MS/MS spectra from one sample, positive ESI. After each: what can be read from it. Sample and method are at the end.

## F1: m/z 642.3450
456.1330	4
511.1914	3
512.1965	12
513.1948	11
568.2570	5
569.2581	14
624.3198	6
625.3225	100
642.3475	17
Formula candidates: C27H52N3O14+ (score 0.11, explains 86%). Neutral losses: NH3 to 625.3225. Elutes at 4.8 min.

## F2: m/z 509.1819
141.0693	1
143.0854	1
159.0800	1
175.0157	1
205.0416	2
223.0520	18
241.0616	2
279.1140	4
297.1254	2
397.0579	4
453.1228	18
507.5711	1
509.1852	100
Likely metal adduct ion. Estimated probability 0.66. Elutes at 4.8 min.

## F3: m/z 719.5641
184.0730	38	C5H15NO4P+
367.0993	1
447.3279	2
465.3448	23	C23H50N2O5P+
599.3663	2
617.3665	2
621.3106	2
659.2477	1
659.2758	1
659.3820	3
701.5569	6	C39H78N2O6P+ loss of H2O
719.5696	100	C39H80N2O7P+ (precursor)
Ion formula probably C39H80N2O7P+. Estimated probability 0.58. Elutes at 4.9 min.

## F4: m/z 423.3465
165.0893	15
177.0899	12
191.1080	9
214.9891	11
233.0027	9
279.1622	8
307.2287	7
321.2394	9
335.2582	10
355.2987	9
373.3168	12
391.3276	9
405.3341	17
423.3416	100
No annotation. Elutes at 5.0 min.

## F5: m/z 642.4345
105.0706	12	C8H9+
385.2941	5	C22H41O5+
505.3479	6
507.4081	3
589.4865	6
625.4081	100	C38H57O7+ loss of NH3
642.4362	46	C38H60NO7+ (precursor)
Ion formula probably C38H60NO7+. Estimated probability 0.51. Elutes at 5.0 min.
Possible structures for C38H56O7 [M+NH4]+ (probability): CCCCCCCCCCCCCCCC(=O)OCC(O)C1OC(c2ccc(C)cc2)OC2COC(c3ccc(C)cc3)OC21 (in silico) 0.10; something else 0.90

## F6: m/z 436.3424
71.0884	9
85.1025	7
121.0288	4
127.1484	8	C9H19+
149.0229	89	C8H5O3+
167.0363	9
275.1622	20
293.1808	8
376.3616	4
391.2844	31	C24H39O4+ loss of C2H7N
401.2720	5
419.3166	100	C26H43O4+ loss of NH3
419.3830	6
436.3420	43	C26H46NO4+ (precursor)
[M+NH4]+ of C26H42O4; probably Diisononyl phthalate, CC(C)CCCCCCOC(=O)c1ccccc1C(=O)OCCCCCCC(C)C or a near isomer. Likely class: Benzene and substituted derivatives. Estimated probability 0.81. Elutes at 5.1 min.
Possible structures for C26H42O4 [M+NH4]+ (probability): Diisononyl phthalate, CC(C)CCCCCCOC(=O)c1ccccc1C(=O)OCCCCCCC(C)C 0.41; Bis(3,5,5-trimethylhexyl) phthalate, CC(CCOC(=O)c1ccccc1C(=O)OCCC(C)CC(C)(C)C)CC(C)(C)C 0.06; Dinonyl phthalate, CCCCCCCCCOC(=O)c1ccccc1C(=O)OCCCCCCCCC 0.03; something else 0.50

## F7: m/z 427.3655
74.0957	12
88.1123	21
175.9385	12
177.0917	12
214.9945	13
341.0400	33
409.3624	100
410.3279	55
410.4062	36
By mass alone: 88.1123 C5H14N+, 74.0957 C4H12N+. Elutes at 5.1 min.

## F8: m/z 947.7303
485.3580	100	C29H50NaO4+
947.7291	42	C58H100NaO8+ (precursor)
Ion formula probably C58H100NaO8+. This ion alone may not settle the call. Estimated probability 0.79. Elutes at 5.1 min.

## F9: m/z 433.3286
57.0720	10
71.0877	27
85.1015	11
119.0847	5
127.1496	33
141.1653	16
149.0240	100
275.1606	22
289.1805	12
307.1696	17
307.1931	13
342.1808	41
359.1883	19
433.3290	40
Ion formula C27H45O4+; adduct and structure open. This scan alone may not settle the call. Elutes at 5.1 min.

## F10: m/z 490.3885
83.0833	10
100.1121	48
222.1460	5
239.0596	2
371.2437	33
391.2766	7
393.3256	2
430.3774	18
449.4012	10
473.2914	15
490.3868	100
Ion formula probably C30H52NO4+. This scan alone may not settle the call. Elutes at 5.1 min.

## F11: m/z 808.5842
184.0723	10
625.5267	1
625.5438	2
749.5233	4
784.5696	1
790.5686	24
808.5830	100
Ion formula probably C46H83NO8P+. This scan alone may not settle the call. Elutes at 5.2 min.

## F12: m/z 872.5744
184.0770	1
689.5127	12
813.5006	18	C45H75NaO9P+ loss of C3H9N
872.5771	100	C48H84NNaO9P+ (precursor)
Probably PC 40:6;O, C48H84NO9P, as [M+Na]+. Estimated probability 0.83. Elutes at 5.2 min.

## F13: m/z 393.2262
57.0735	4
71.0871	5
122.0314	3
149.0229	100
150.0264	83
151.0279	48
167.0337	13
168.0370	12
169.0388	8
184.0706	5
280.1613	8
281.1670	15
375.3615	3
Ion formula probably C22H33O6+. This spectrum alone may not be enough to confirm it. Elutes at 5.2 min.

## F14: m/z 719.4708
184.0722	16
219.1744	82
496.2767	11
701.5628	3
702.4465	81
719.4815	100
Formula candidates: C36H67N2O12+ (score 0.15, explains 85%). Neutral losses: NH3 to 702.4465. Elutes at 5.2 min.

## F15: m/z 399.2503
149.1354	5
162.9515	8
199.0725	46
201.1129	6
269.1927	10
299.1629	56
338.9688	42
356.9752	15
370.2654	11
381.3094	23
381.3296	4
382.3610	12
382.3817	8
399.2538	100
[M+H]+ of C18H39O7P; probably Tri(butoxyethyl)phosphate, CCCCOCCOP(=O)(OCCOCCCC)OCCOCCCC or a near isomer. Elutes at 5.3 min.

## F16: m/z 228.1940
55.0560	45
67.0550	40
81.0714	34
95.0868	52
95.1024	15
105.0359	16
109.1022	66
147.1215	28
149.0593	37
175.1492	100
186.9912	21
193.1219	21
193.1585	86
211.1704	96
Formula candidates: C13H26NO2+ (score 0.82, explains 47%). If right, neutral C13H25NO2, [M+H]+. If C13H26NO2+: main product ions: 211.1704 C13H23O2+, 193.1585 C13H21O+, 175.1492 C13H19+, 109.1022 C8H13+, 67.0550 C5H7+. Neutral losses: H2O + NH3 to 193.1585. Elutes at 5.3 min.

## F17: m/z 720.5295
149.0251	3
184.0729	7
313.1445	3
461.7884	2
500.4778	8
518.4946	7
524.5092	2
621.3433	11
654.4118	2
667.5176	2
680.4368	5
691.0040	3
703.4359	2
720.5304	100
Not annotated. Elutes at 5.3 min.

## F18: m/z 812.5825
184.0732	20	C5H15NO4P+
794.5729	93	C45H81NO8P+ loss of H2O
812.5827	100	C45H83NO9P+ (precursor)
C45H83NO9P+; most likely C45H82NO9P as [M+H]+. No structure assigned. Likely class: Glycerophospholipids. This scan alone may not settle the call. Estimated probability 0.79. Elutes at 5.3 min.

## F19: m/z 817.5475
217.1590	24	C15H21O+
219.1750	100	C15H23O+
260.1652	10	C16H22NO2+
346.1769	27	C18H24N3O4+
564.3439	99	C33H46N3O5+
632.3329	30	C36H46N3O7+
688.3954	42	C40H54N3O7+
744.4590	26	C44H62N3O7+ loss of C4H11N
782.5107	47	C48H68N3O6+ loss of H2O + NH3
817.5475	83	C48H73N4O7+ (precursor)
C48H73N4O7+; most likely C48H69N3O7 as [M+NH4]+. No structure assigned. Likely class: Benzene and substituted derivatives. Estimated probability 0.74. Elutes at 5.3 min.
Possible structures for C48H69N3O7 [M+NH4]+ (probability): CC(C)(C)c1cc(Cn2c(=O)n(Cc3cc(C(C)(C)C)c(O)c(C(C)(C)C)c3)c(=O)n(C(O)c3cc(C(C)(C)C)c(O)c(C(C)(C)C)c3)c2=O)cc(C(C)(C)C)c1O (in silico) 0.12; CC(C)(C)c1cc(Cn2c(=O)n(Cc3cc(C(C)(C)C)c(O)c(C(C)(C)C)c3)c(=O)n(Cc3cc(C(C)(C)C)c(O)c(C(C)(C)CO)c3)c2=O)cc(C(C)(C)C)c1O (in silico) 0.04; something else 0.84

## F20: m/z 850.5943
184.0733	20	C5H15NO4P+
832.5864	100	C48H83NO8P+ loss of H2O
850.5943	91	C48H85NO9P+ (precursor)
A weak lead: PC 40:6;O, C48H84NO9P, [M+H]+. Estimated probability 0.58. Elutes at 5.3 min.

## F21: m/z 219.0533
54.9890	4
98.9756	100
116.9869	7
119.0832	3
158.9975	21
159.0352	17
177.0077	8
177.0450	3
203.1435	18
Likely metal adduct ion. Estimated probability 0.60. Elutes at 5.3 min.

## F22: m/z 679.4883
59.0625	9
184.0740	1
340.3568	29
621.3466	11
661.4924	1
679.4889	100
Ion formula probably C41H68NaO6+. This ion alone may not settle the call. Elutes at 5.4 min.

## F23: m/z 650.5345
243.2130	5
261.2210	6	C18H29O+
335.2588	11	C21H35O3+
337.2735	14	C21H37O3+
369.3497	4
570.4727	3
597.4875	14	C39H65O4+ loss of 2 H2O + NH3
615.4980	100	C39H67O5+ loss of H2O + NH3
650.5343	19	C39H72NO6+ (precursor)
C39H72NO6+; most likely C39H68O6 as [M+NH4]+. No structure assigned. Likely class: Glycerolipids. Estimated probability 0.87. Elutes at 5.4 min.

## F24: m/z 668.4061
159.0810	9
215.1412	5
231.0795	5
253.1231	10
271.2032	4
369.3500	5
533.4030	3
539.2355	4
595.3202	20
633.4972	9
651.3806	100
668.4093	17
Formula candidates: C41H54N3O5+ (score 0.13, explains 81%). Neutral losses: NH3 to 651.3806. Elutes at 5.4 min.

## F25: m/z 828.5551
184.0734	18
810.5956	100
Ion formula probably C48H79NO8P+. Much of the strong signal is not assigned to this ion. Elutes at 5.5 min.

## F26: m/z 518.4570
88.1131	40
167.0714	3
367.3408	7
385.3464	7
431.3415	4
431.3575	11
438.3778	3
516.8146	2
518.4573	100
Formula candidates: C33H60NO3+ (score 0.49, explains 55%). By mass alone: 167.0714 C9H11O3+, 88.1131 C5H14N+. Elutes at 5.5 min.

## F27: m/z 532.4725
60.0806	3	C3H10N+
102.1282	64	C6H16N+
143.0143	9
329.2149	11
367.3281	3
369.3434	3
399.3702	4
431.3701	4
433.3525	6
435.3558	11
497.3840	4
497.4026	6
515.4204	11
532.4719	100	C34H62NO3+ (precursor)
Ion formula probably C34H62NO3+. This scan alone may not settle the call. Estimated probability 0.75. Elutes at 5.5 min.

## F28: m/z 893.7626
429.3725	100	C29H49O2+
447.3862	4
613.5076	5
614.5161	9
614.5450	4
615.5251	8
616.5258	23	C43H68O2+•
806.5522	3
876.5532	7
893.7649	16	C58H101O6+ (precursor)
Ion formula probably C58H101O6+. Estimated probability 0.67. Elutes at 5.5 min.

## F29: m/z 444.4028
71.0893	5
121.1012	5	C9H13+
129.0531	3
139.1095	17
185.1165	100	C10H17O3+
203.1295	17	C10H19O4+
297.2425	19
315.2570	37
365.1923	3
427.3766	94	C26H51O4+ loss of NH3
444.4093	26	C26H54NO4+ (precursor)
Ion formula probably C26H54NO4+. This ion alone may not settle the call. Estimated probability 0.89. Elutes at 5.6 min.

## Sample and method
Sample origin: Rattus norvegicus
This injection: material: plasma; feeding state: Fast; time: 52 weeks of diet; genotype: low capacity runner; treatment: ad libitum feeding; method: reversed phase LC-QTOF
Dataset: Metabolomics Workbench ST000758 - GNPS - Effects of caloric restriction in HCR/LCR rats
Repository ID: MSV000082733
